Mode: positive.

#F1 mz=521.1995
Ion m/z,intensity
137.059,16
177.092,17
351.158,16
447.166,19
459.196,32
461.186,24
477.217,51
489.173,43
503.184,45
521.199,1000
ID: Mass differences fit CH4O to 489.173. By mass alone: 137.059 C8H9O2+. Elutes at 388 s.

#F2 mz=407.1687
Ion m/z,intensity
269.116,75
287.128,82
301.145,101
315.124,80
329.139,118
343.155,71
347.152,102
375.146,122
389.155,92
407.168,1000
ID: Composition C21H27O8+; not identified further. A better scan would help confirm this. Elutes at 375 s.

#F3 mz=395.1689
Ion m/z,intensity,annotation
257.116,211,C16H17O3+
271.131,232,C17H19O3+
289.142,186,C17H21O4+
299.127,204,C18H19O4+ (C2H8O4 lost)
303.123,206,
317.138,260,
331.154,192,
363.146,219,
377.158,247,C20H25O7+ (H2O lost)
395.170,1000,C20H27O8+ (precursor)
ID: Ion C20H27O8+, likely [M+H]+ of C20H26O8; structure open. Elutes at 325 s.

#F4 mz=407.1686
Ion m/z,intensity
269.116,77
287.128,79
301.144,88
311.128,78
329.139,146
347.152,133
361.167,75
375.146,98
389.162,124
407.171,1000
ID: Unknown. Elutes at 331 s.

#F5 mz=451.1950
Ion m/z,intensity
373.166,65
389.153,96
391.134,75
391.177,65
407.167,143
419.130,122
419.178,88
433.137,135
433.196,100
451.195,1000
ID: Tentative composition C23H31O9+. A better scan would help confirm this. Elutes at 344 s.

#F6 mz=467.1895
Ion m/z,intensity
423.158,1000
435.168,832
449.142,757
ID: Tentative composition C23H31O10+. This ion alone may not settle the call. Elutes at 354 s.

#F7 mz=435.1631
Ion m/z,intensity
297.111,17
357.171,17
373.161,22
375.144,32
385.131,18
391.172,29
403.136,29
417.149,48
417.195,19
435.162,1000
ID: Composition C22H27O9+; not identified further. A better scan would help confirm this. Elutes at 335 s.

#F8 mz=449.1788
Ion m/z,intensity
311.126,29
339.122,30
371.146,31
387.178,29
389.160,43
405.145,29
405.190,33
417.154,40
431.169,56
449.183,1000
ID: Formula candidates: C20H31N2NaO6P+, score 0.18. Elutes at 351 s.

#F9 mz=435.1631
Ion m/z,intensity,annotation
283.132,10,C18H19O3+
311.127,10,C19H19O4+
325.105,10,C19H17O5+
373.164,16,C21H25O6+ (CH2O3 lost)
375.150,17,
391.173,25,C21H27O7+ (CO2 lost)
403.143,17,
417.152,34,C22H25O8+ (H2O lost)
417.198,9,
435.162,1000,C22H27O9+ (precursor)
ID: Tentative composition C22H27O9+. A better scan would help confirm this. Elutes at 327 s.

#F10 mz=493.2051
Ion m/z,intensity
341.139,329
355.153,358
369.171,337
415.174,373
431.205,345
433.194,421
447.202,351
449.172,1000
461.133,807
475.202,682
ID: Tentative composition C25H33O10+. A better scan would help confirm this. Elutes at 368 s.

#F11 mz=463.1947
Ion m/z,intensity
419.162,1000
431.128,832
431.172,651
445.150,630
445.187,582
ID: Composition C24H31O9+; not identified further. A better scan would help confirm this. Elutes at 353 s.

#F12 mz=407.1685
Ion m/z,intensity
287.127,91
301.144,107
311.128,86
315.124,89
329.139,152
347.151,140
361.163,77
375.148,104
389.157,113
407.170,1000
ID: Ion C21H27O8+, likely [M+H]+ of C21H26O8; structure open. Elutes at 345 s.

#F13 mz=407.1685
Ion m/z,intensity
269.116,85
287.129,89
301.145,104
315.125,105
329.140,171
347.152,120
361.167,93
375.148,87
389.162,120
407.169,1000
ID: Composition C21H27O8+; not identified further. A better scan would help confirm this. Elutes at 362 s.

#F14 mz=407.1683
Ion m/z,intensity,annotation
269.116,81,C17H17O3+
287.126,96,C17H19O4+
301.142,97,C18H21O4+
329.137,131,C19H21O5+ (C2H6O3 lost)
343.153,75,C20H23O5+ (CH2O2 + H2O lost)
347.149,125,
361.165,85,
375.142,95,C20H23O7+ (CH4O lost)
389.156,98,C21H25O7+ (H2O lost)
407.169,1000,C21H27O8+ (precursor)
ID: Ion C21H27O8+, likely [M+H]+ of C21H26O8; structure open. Elutes at 360 s.

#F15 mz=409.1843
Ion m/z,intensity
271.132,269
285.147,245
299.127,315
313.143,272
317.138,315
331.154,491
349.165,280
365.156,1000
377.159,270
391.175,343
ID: No annotation. Elutes at 386 s.

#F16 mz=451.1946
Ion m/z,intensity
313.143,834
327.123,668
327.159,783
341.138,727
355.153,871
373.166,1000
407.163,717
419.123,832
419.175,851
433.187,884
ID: Ion C23H31O9+, likely [M+H]+ of C23H30O9; structure open. Elutes at 380 s.

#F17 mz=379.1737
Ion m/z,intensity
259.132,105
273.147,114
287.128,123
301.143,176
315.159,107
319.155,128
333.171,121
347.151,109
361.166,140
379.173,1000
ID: Composition C20H27O7+; not identified further. A better scan would help confirm this. Elutes at 369 s.

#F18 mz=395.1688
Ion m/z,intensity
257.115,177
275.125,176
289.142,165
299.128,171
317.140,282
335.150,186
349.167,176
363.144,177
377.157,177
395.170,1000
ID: Composition C20H27O8+; not identified further. A better scan would help confirm this. Elutes at 338 s.

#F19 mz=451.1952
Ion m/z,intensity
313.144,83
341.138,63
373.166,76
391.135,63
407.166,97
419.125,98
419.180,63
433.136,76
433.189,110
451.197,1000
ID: Tentative composition C23H31O9+. Elutes at 358 s.

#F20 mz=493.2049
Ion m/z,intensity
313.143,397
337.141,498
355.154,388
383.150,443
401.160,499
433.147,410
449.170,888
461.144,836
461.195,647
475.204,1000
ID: Tentative composition C25H33O10+. A better scan would help confirm this. Elutes at 367 s.

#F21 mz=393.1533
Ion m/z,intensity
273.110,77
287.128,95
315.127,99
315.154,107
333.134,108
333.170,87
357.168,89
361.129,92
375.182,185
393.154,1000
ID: Tentative composition C20H25O8+. A better scan would help confirm this. Elutes at 356 s.

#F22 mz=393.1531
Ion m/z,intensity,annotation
269.116,70,C17H17O3+
273.110,79,C16H17O4+
287.127,84,C17H19O4+
301.109,71,
315.122,110,C18H19O5+ (C2H6O3 lost)
333.136,107,
347.150,93,
361.135,96,
375.145,129,
393.151,1000,C20H25O8+ (precursor)
ID: Tentative composition C20H25O8+. Elutes at 318 s.

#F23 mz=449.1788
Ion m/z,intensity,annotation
311.126,33,C19H19O4+
339.120,33,C20H19O5+
343.152,41,C20H23O5+
357.131,35,C20H21O6+ (C3H8O3 lost)
371.145,39,
389.158,48,C21H25O7+ (C2H4O2 lost)
405.190,39,C22H29O7+ (CO2 lost)
417.152,49,C22H25O8+ (CH4O lost)
431.166,65,
449.180,1000,C23H29O9+ (precursor)
ID: Composition C23H29O9+; not identified further. A better scan would help confirm this. Elutes at 370 s.

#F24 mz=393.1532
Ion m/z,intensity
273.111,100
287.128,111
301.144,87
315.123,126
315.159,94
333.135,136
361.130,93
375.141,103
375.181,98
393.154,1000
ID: Composition C20H25O8+; not identified further. A better scan would help confirm this. Elutes at 344 s.

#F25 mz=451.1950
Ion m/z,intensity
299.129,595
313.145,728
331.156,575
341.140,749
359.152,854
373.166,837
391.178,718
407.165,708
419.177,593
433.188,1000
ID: Composition C23H31O9+; not identified further. A better scan would help confirm this. Elutes at 377 s.

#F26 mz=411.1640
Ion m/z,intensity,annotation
273.111,112,C16H17O4+
287.127,90,C17H19O4+
301.107,105,C17H17O5+
333.133,84,C18H21O6+ (C2H6O3 lost)
337.140,70,
351.160,104,
365.178,92,
379.156,92,
393.156,112,
411.165,1000,C20H27O9+ (precursor)
ID: Tentative composition C20H27O9+. Elutes at 320 s.
Possible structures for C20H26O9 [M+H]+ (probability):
  7-O-Methylaloesinol, COc1cc(C)c2c(=O)cc(CC(C)O)oc2c1C1OC(CO)C(O)C(O)C1O, p=0.32
  COC12CCC(C)(C=C3OC(=O)C(COC(C)=O)=C3C(OC(C)=O)CC1(C)O)O2, p=0.04
  COC12CCC(C)(C=C3OC(=O)C(COC(C)=O)=C3C(O)CC1(C)OC(C)=O)O2, p=0.03
  something else, p=0.61

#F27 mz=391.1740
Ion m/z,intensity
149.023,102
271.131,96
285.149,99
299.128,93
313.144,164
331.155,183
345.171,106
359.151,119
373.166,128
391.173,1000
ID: Composition C21H27O7+; not identified further. A better scan would help confirm this. Elutes at 382 s.

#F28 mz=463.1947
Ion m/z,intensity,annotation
353.137,577,C21H21O5+
367.151,612,C22H23O5+ (C2H8O4 lost)
371.148,522,C21H23O6+ (C3H8O3 lost)
385.165,528,
401.149,674,
403.176,609,
419.161,924,
431.119,663,
431.173,831,
445.185,1000,C24H29O8+ (H2O lost)
ID: Ion C24H31O9+, likely [M+H]+ of C24H30O9; structure open. Elutes at 374 s.
Possible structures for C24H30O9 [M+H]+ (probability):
  COC(=O)C1CC(OC(C)=O)C(=O)C2C1(C)CCC1C(=O)OC(C(O)c3ccco3)CC12C, p=0.41
  COC(=O)C1CC(OC(C)=O)C(=O)C2C1(C)CCC1C(=O)OC(c3ccoc3CO)CC12C, p=0.14
  something else, p=0.45

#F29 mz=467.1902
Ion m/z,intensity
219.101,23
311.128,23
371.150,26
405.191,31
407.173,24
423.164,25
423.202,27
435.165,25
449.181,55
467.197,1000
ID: Unknown. Elutes at 378 s.

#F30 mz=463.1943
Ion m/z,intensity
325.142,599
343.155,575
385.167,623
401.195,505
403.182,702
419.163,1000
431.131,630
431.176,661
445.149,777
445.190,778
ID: Tentative composition C24H31O9+. A better scan would help confirm this. Elutes at 366 s.

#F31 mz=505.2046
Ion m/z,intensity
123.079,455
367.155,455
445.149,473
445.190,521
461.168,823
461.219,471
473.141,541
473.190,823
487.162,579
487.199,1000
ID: Tentative composition C26H33O10+. A better scan would help confirm this. Elutes at 367 s.

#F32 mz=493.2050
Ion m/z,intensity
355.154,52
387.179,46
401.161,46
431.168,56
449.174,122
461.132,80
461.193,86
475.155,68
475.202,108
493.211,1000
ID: Tentative composition C25H33O10+. A better scan would help confirm this. Elutes at 353 s.

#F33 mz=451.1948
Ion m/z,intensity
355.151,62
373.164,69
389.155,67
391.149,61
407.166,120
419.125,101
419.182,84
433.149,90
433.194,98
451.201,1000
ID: Tentative composition C23H31O9+. A better scan would help confirm this. Elutes at 346 s.

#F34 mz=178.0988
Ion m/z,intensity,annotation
55.054,10,C4H7+
83.085,71,C6H11+ (C2H6ClNO lost)
86.059,14,C4H8NO+ (C4H9Cl lost)
97.101,142,C7H13+ (CH4ClNO lost)
100.075,17,C5H10NO+ (C3H7Cl lost)
100.111,20,C6H14N+ (C2H3ClO lost)
107.085,23,
125.095,113,
142.122,61,C8H16NO+ (HCl lost)
178.098,1000,C8H17ClNO+ (precursor)
ID: Tentatively 8-chlorooctanamide, NC(=O)CCCCCCCCl (C8H16ClNO, [M+H]+). Class: Fatty Acyls. Elutes at 350 s.
Possible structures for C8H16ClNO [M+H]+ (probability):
  8-chlorooctanamide, NC(=O)CCCCCCCCl, p=0.64
  something else, p=0.36

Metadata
Source given for the study: environmental samples
Acquired on: Q Exactive
Study design: Deep (>500 m) Pacific Ocean seawater samples from several sites were analysed for refractory dissolved organic matter by untargeted mass spectrometry. The design is descriptive across sampling sites, with blanks and standards as controls.
Setting: Station M, Pacific, deep water (>500 m)
Material: deep seawater dissolved organic matter
Dataset: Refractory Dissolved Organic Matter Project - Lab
Keywords: dissolved organic matter
Repository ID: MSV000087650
